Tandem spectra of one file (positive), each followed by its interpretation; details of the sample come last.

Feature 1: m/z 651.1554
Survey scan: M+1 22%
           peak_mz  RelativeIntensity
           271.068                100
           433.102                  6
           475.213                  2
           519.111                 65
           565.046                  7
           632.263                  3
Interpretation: Ion formula C29H31O17+; adduct and structure open. This scan alone may not settle the call. Eluted at 5234 s. CE 35.

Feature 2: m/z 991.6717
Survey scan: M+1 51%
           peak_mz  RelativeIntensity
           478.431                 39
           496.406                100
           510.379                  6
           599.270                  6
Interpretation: Best ion formula, uncertain: C48H101N2O14P2+. Another ion of the same compound would help confirm this. Eluted at 5237 s. CE 35.
Peak formulas, by exact mass: 599.270: C21H49N2O13P2+ | 510.379: C29H52NO6+

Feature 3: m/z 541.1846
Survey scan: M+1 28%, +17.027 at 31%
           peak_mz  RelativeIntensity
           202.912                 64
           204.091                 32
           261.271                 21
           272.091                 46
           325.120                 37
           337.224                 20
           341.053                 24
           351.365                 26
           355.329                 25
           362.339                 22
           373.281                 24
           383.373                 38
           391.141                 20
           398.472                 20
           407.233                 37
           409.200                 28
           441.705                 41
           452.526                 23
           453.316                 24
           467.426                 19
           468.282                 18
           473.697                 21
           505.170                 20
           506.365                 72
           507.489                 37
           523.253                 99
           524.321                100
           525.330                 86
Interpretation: Best ion formula, uncertain: C32H29O8+. Another ion of the same compound would help confirm this. Some main peaks are unassigned, so the spectrum may be mixed. Eluted at 5238 s. CE 35.

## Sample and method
Listed for the study as a whole: Petroselinum crispum, blank sample
Instrument: LTQ-FT (Thermo Fisher Scientific)
This injection: cultivar: Paramount; treatment: greenhouse grown, 34S labeled; tissue: shoot; organism: Petroselinum crispum
Project: LC-MS analysis of parsley
Repository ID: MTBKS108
